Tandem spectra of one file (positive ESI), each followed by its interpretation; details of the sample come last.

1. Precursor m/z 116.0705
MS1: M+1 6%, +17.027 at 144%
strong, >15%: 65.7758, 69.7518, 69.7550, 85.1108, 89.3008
Composition C5H10NO2+; not identified further. Possibly formed in the source. Much of the strong signal is not assigned to this ion. RT = 44 s Collision energy 30.

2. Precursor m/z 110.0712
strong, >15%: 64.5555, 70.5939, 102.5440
Composition C5H8N3+; not identified further. Possibly formed in the source. Much of the strong signal is not assigned to this ion. The spectrum may be mixed. RT = 44 s Collision energy 30.

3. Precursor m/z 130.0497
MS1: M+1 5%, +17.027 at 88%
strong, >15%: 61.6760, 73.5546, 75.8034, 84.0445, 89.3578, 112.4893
Composition C5H8NO3+; not identified further. This ion alone may not settle the call. (p = 0.98). RT = 46 s Collision energy 30.
Peak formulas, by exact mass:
  84.0445 = C4H6NO+ loss of CH2O2

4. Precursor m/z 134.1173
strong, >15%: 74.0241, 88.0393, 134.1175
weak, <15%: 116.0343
Tentative composition C6H16NO2+. A better scan would help confirm this. Much of the strong signal is not assigned to this ion. The spectrum may be mixed. RT = 46 s Collision energy 30.

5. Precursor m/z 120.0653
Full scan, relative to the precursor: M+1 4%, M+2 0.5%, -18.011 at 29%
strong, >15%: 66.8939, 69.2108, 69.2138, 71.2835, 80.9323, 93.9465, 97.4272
Composition C4H10NO3+; not identified further. Much of the strong signal is not assigned to this ion. RT = 47 s Collision energy 30.

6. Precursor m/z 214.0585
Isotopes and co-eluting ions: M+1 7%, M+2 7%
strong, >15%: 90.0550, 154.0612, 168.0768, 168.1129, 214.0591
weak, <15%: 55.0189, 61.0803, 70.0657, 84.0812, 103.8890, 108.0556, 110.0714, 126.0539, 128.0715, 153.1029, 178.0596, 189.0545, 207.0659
Composition C6H13KN3O3+; not identified further. This ion alone may not settle the call. RT = 47 s Collision energy 30.

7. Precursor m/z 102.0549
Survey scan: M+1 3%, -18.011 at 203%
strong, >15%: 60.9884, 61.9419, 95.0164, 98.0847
Tentative composition C4H8NO2+. Possibly formed in the source. Much of the strong signal is not assigned to this ion. RT = 48 s Collision energy 30.

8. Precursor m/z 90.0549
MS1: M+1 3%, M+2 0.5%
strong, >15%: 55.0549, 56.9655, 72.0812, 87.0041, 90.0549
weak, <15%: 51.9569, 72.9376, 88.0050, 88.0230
Composition C3H8NO2+; not identified further. Much of the strong signal is not assigned to this ion. RT = 48 s Collision energy 30.

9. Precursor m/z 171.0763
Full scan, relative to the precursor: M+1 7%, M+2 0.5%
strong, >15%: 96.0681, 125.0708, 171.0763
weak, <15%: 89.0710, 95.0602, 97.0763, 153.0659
[M+H]+ of C7H10N2O3; best candidate, uncertain: 1-methyl-5-imidazolelactic acid, Cn1cncc1CC(O)C(=O)O. Class: Azoles. (p = 0.64). RT = 49 s Collision energy 30.
Peak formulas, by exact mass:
  171.0763 = C7H11N2O3+ precursor
  125.0708 = C6H9N2O+ loss of CH2O2
  97.0763 = C5H9N2+ loss of C2H2O3
Structure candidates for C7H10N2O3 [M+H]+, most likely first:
  1-methyl-5-imidazolelactic acid, Cn1cncc1CC(O)C(=O)O: 64%
  none of these: 36%

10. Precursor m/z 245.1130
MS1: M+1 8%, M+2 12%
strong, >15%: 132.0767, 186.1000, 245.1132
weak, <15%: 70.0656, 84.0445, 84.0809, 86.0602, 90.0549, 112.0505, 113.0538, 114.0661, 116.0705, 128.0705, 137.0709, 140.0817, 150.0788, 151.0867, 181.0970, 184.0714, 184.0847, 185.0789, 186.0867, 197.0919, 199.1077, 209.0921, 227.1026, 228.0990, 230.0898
Composition C10H17N2O5+; not identified further. Class: Carboxylic acids and derivatives. (p = 0.98). RT = 50 s Collision energy 30.
Peak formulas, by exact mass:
  245.1132 = C10H17N2O5+ precursor
  230.0898 = C9H14N2O5+•
  227.1026 = C10H15N2O4+ loss of H2O
  209.0921 = C10H13N2O3+ loss of 2 H2O
  199.1077 = C9H15N2O3+ loss of CH2O2
  197.0919 = C9H13N2O3+ loss of CH4O2
  181.0970 = C9H13N2O2+ loss of CH2O2 + H2O
  151.0867 = C8H11N2O+ loss of C2H6O4
  137.0709 = C7H9N2O+
  128.0705 = C6H10NO2+
  116.0705 = C5H10NO2+
  90.0549 = C3H8NO2+
  86.0602 = C4H8NO+
  84.0809 = C5H10N+
  84.0445 = C4H6NO+
  70.0656 = C4H8N+

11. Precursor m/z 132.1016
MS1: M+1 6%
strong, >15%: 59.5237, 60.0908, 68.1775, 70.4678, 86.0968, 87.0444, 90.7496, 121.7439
Composition C6H14NO2+; not identified further. Much of the strong signal is not assigned to this ion. RT = 51 s Collision energy 30.

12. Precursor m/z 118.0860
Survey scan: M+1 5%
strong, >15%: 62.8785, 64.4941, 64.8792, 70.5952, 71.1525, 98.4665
Tentative composition C5H12NO2+. This ion alone may not settle the call. Much of the strong signal is not assigned to this ion. RT = 51 s Collision energy 30.

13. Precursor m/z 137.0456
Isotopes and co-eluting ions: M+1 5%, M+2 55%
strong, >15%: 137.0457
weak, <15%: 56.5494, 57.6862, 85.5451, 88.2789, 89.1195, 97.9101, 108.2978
Tentative composition C5H5N4O+. A better scan would help confirm this. RT = 52 s Collision energy 30.

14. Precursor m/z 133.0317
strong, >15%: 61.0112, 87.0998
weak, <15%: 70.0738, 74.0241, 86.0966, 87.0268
No confident formula. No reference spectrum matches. The spectrum may be mixed. RT = 52 s Collision energy 30.

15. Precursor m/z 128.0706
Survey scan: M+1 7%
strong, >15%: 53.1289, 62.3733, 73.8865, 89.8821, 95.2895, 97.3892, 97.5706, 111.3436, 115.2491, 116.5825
Composition C6H10NO2+; not identified further. Possibly formed in the source. Much of the strong signal is not assigned to this ion. RT = 53 s Collision energy 30.

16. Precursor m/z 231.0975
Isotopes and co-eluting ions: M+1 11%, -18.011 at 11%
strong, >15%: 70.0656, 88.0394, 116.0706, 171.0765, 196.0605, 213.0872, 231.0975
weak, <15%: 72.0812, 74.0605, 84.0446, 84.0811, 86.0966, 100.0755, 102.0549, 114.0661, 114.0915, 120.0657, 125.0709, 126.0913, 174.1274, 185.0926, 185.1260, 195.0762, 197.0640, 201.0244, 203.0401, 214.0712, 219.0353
[M+H]+ of C9H14N2O5; a weak lead is Aspartyl-proline, NC(CC(=O)O)C(=O)N1CCCC1C(=O)O or something close to it. Class: Carboxylic acids and derivatives. (p = 0.66). RT = 54 s Collision energy 30.
Peak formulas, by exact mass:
  231.0975 = C9H15N2O5+ precursor
  213.0872 = C9H13N2O4+ loss of H2O
  196.0605 = C9H10NO4+ loss of H2O + NH3
  195.0762 = C9H11N2O3+ loss of 2 H2O
  185.0926 = C8H13N2O3+ loss of CH2O2
  171.0765 = C7H11N2O3+ loss of C2H4O2
  126.0913 = C7H12NO+
  125.0709 = C6H9N2O+
  120.0657 = C4H10NO3+
  116.0706 = C5H10NO2+
  102.0549 = C4H8NO2+
  100.0755 = C5H10NO+
  88.0394 = C3H6NO2+
  84.0811 = C5H10N+
  84.0446 = C4H6NO+
  70.0656 = C4H8N+
Structure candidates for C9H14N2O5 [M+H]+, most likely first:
  Aspartyl-proline, NC(CC(=O)O)C(=O)N1CCCC1C(=O)O: 66%
  none of these: 34%

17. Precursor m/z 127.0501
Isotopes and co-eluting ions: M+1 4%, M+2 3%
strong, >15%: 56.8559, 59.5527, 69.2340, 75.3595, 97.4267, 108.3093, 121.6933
Tentative composition C5H7N2O2+. A better scan would help confirm this. Much of the strong signal is not assigned to this ion. RT = 54 s Collision energy 30.

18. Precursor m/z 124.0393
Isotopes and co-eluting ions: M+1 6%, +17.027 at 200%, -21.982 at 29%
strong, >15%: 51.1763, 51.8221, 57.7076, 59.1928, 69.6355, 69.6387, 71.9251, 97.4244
Tentative composition C6H6NO2+. A better scan would help confirm this. Much of the strong signal is not assigned to this ion. RT = 55 s Collision energy 30.

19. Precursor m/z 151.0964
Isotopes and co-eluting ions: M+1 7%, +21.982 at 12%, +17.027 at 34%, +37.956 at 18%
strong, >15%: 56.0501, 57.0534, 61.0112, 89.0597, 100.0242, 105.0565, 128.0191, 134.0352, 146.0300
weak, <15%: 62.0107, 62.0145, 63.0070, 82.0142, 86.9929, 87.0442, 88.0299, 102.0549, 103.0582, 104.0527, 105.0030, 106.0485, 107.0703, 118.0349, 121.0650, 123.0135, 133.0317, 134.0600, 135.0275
[M+H]+ of C6H14O4; best candidate, uncertain: Triethylene glycol, OCCOCCOCCO. Much of the strong signal is not assigned to this ion. RT = 55 s Collision energy 30.

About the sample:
Acquired on: Thermo Scientific Q Exactive Plus
